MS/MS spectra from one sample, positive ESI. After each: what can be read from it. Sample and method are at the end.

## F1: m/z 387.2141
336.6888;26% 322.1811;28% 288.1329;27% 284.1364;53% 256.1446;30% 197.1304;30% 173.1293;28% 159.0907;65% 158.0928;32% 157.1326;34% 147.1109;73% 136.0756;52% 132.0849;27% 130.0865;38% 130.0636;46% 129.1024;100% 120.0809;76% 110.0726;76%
No annotation. Retention 3.7 min.

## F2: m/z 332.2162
219.1376;11% [C14H19O2+] 209.1379;7% [C9H21O5+] 201.1238;12% [C9H17N2O3+] 181.1015;7% [C14H13+] 175.1174;9% 174.1324;13% 173.1279;100% [C8H17N2O2+] 172.0836;7% 147.1102;9% 132.1006;10% [C6H14NO2+] 130.0832;15% 129.1010;9% 128.1106;10% 121.0858;8% [C5H13O3+] 120.0809;14% 110.0715;19% [C5H8N3+] 103.0495;9% [C3H7N2O2+] 98.0047;7%
Composition C15H30N3O5+; not identified further. This scan alone may not settle the call. Retention 3.6 min.
Structure candidates for C15H29N3O5 [M+H]+, most likely first: Thr-Val-Leu, CC(C)CC(NC(=O)C(NC(=O)C(N)C(C)O)C(C)C)C(=O)O 13%; Ser-Ile-Ile, CCC(C)C(NC(=O)C(NC(=O)C(N)CO)C(C)CC)C(=O)O 10%; Ser-Leu-Ile, CCC(C)C(NC(=O)C(CC(C)C)NC(=O)C(N)CO)C(=O)O 9%; Ser-Leu-Leu, CC(C)CC(NC(=O)C(CC(C)C)NC(=O)C(N)CO)C(=O)O 8%; Ser-Ile-Leu, CCC(C)C(NC(=O)C(N)CO)C(=O)NC(CC(C)C)C(=O)O 8%; none of these 52%

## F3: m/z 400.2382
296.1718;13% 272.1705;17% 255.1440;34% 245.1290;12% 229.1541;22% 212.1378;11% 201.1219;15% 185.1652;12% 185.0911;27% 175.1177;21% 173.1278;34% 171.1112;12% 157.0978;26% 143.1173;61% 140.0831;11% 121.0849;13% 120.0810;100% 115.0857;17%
Small ions: 115.0857 C5H11N2O+. Retention 4.0 min.

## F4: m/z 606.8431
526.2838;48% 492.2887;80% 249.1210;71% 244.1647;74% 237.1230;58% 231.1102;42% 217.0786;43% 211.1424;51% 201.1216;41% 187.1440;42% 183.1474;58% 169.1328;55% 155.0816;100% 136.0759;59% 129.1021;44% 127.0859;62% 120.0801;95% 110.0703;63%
Unassigned. Retention 4.0 min.

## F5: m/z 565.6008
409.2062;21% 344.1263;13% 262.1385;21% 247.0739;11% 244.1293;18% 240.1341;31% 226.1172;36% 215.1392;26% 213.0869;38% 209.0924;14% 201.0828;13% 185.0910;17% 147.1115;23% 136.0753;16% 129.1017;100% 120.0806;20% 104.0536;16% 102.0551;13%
Small ions: 147.1115 C6H15N2O2+, 102.0551 C4H8NO2+. Retention 3.9 min.

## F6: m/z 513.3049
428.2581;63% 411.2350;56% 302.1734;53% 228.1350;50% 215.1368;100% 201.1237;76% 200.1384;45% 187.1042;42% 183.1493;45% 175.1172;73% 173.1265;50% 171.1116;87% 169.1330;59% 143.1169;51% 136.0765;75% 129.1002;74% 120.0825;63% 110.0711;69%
No annotation. Retention 3.7 min.

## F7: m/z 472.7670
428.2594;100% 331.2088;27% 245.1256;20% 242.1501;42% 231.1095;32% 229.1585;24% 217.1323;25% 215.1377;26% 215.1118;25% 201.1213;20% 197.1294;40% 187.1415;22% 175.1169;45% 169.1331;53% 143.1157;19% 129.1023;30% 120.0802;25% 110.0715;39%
No confident match or formula. Retention 4.0 min.

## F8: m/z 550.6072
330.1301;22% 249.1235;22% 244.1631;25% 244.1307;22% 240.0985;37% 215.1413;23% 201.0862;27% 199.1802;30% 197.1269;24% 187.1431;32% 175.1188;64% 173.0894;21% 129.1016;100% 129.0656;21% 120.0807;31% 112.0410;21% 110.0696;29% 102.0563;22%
Small ions: 102.0563 C4H8NO2+. Retention 3.8 min.

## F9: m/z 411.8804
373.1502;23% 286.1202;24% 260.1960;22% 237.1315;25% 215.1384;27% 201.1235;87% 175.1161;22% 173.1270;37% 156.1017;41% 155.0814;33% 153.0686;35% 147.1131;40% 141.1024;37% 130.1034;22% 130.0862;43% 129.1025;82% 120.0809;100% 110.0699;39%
Unknown. Retention 3.7 min.

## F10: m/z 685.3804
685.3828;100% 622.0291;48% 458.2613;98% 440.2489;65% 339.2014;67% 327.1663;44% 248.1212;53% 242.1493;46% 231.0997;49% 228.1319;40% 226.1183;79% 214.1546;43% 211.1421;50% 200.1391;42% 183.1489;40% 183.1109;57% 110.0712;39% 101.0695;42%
Small ions: 101.0695 C4H9N2O+. Retention 3.6 min.

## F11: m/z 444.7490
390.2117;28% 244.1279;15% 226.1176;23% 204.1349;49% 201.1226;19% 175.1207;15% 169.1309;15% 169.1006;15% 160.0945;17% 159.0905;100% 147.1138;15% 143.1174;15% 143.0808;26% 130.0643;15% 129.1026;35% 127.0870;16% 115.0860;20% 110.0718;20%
Small ions: 115.0860 C5H11N2O+. Retention 3.8 min.

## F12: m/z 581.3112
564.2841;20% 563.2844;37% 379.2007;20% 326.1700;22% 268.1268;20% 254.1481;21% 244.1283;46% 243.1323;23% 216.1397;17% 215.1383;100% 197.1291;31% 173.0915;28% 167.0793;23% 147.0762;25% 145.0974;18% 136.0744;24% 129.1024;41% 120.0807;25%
Ranked ion formulas (unconfirmed): C32H45N4O4S+, score 0.09. Losses from the precursor: NH3 to 564.2841. Retention 3.7 min.

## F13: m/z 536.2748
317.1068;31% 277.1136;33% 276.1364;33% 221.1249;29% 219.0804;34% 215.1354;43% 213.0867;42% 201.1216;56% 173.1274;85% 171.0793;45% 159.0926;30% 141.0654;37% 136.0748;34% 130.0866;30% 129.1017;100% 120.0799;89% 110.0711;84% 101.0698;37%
Small ions: 101.0698 C4H9N2O+. Retention 4.0 min.

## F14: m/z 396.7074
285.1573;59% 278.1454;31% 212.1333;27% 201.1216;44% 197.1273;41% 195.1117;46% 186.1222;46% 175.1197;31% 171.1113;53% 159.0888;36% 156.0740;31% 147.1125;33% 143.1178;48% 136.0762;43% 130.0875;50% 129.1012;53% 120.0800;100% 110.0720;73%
Small ions: 130.0875 C6H12NO2+. Retention 3.6 min.

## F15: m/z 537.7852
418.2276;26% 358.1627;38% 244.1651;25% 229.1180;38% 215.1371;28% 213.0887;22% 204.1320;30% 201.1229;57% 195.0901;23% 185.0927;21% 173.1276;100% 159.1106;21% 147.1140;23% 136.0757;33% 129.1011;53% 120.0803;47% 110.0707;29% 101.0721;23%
Small ions: 101.0721 C4H9N2O+. Retention 3.5 min.

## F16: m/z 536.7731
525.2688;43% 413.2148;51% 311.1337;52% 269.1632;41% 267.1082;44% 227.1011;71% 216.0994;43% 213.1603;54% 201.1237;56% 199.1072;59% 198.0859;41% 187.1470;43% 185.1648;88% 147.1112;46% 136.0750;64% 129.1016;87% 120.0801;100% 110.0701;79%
Small ions: 147.1112 C6H15N2O2+. Retention 3.8 min.

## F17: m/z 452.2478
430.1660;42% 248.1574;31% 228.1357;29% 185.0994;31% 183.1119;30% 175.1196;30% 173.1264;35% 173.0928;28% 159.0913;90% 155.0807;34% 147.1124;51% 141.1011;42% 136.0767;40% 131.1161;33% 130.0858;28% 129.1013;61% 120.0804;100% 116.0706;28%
Small ions: 116.0706 C5H10NO2+. Retention 3.7 min.

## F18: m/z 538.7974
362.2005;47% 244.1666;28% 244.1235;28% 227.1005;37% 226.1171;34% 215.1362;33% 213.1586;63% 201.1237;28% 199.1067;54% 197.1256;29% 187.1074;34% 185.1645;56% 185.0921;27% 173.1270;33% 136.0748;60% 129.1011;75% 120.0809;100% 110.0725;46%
No annotation. Retention 3.9 min.

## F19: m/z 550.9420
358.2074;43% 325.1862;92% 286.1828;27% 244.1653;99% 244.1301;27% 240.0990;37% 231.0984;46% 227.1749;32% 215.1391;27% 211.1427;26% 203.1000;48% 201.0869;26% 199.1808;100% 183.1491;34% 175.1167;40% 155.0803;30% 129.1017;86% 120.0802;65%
Not annotated. Retention 3.7 min.

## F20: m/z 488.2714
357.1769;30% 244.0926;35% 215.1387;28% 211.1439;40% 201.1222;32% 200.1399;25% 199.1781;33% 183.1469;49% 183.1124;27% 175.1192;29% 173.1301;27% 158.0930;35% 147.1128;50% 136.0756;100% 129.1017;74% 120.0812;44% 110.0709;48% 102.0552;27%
Small ions: 102.0552 C4H8NO2+. Retention 3.8 min.

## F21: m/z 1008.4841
1008.4799;74% [precursor] 731.3630;47% 730.3587;100% 712.3515;29% 631.2944;53% 613.2817;19% 601.3167;29% 532.2234;16% 502.2522;74% 484.2360;44% 474.2564;28% 408.1769;32% 403.1803;64% 390.1645;20% 385.1715;22% 328.1821;21% 279.1346;57% 182.0804;16% [C9H12NO3+]
Ion formula probably C45H70N9O17+. Retention 3.7 min.

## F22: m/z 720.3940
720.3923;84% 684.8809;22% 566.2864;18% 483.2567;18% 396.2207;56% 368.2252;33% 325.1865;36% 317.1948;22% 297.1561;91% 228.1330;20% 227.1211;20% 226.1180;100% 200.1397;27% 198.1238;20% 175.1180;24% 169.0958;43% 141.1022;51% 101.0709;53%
Small ions: 101.0709 C4H9N2O+. Retention 3.8 min.

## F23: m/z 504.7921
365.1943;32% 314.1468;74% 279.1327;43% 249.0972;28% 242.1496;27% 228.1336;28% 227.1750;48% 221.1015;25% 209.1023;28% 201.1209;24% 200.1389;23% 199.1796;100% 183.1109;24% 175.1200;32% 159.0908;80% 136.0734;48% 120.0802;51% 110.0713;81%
Not annotated. Retention 3.7 min.

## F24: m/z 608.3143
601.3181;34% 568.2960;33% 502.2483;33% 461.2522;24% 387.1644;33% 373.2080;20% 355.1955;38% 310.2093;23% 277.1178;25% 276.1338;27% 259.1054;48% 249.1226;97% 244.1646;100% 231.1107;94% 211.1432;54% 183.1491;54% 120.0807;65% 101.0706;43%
Small ions: 101.0706 C4H9N2O+. Retention 3.9 min.

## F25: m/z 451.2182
354.1478;10% [C19H20N3O4+] 281.1116;25% 211.1472;9% [C16H19+] 199.1077;12% [C9H15N2O3+] 185.1618;12% 183.1102;14% [C4H15N4O4+] 175.1193;30% [C6H15N4O2+] 175.0727;11% [C6H11N2O4+] 171.1135;24% [C8H15N2O2+] 169.1338;12% [C9H17N2O+] 166.0829;11% [C4H12N3O4+] 159.0907;14% [C10H11N2+] 156.0766;10% [C6H10N3O2+] 143.1179;31% [C7H15N2O+] 136.0763;29% [C8H10NO+] 129.1018;43% 120.0801;100% 110.0706;31% [C5H8N3+]
C21H31N4O7+; most likely C21H30N4O7 as [M+H]+. No structure assigned. This scan alone may not settle the call. Retention 3.9 min.

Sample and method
Organism: Mus musculus
MS platform: maXis
Preparation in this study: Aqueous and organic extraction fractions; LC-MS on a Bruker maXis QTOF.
Extract: aqueous
Title: Mouse dataset
